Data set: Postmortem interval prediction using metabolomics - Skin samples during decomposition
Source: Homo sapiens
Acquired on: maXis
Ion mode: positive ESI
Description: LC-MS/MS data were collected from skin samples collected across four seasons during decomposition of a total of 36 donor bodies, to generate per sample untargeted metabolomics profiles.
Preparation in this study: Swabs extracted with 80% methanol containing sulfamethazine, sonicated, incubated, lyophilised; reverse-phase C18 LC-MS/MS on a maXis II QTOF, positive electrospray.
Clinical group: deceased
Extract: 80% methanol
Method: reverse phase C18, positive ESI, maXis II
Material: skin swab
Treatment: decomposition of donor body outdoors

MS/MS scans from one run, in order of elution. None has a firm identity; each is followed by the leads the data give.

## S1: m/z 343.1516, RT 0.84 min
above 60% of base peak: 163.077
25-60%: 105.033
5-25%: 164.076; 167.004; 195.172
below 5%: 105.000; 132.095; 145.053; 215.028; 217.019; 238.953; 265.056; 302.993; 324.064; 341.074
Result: Likely Di(propylene glycol) dibenzoate, CC(COCC(C)OC(=O)c1ccccc1)OC(=O)c1ccccc1 or a close isomer (C20H22O5, [M+H]+). Likely class: Benzene and substituted derivatives. A better scan would help confirm this.
Candidates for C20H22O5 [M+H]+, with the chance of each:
Di(propylene glycol) dibenzoate, CC(COCC(C)OC(=O)c1ccccc1)OC(=O)c1ccccc1 (0.39)
2-(2-benzoyloxypropoxy)propyl benzoate, CC(COC(=O)c1ccccc1)OCC(C)OC(=O)c1ccccc1 (0.09)
3-(3-benzoyloxypropoxy)propyl benzoate, O=C(OCCCOCCCOC(=O)c1ccccc1)c1ccccc1 (0.08)
2-(1-benzoyloxypropan-2-yloxy)propyl benzoate, CC(COC(=O)c1ccccc1)OC(C)COC(=O)c1ccccc1 (0.07)
something else (0.37)
Fragment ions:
105.033: C7H5O+
163.077: C10H11O2+

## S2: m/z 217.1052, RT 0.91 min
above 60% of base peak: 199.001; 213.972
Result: Best ion formula, uncertain: C10H17O5+. Another ion of the same compound would help confirm this.

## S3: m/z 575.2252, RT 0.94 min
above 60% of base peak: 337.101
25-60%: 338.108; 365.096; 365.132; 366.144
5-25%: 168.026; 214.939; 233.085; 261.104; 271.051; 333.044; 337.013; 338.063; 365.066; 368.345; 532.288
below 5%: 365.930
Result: Best ion formula, uncertain: C31H36NaO9+. A better scan would help confirm this. Some main peaks are unassigned, so the spectrum may be mixed.
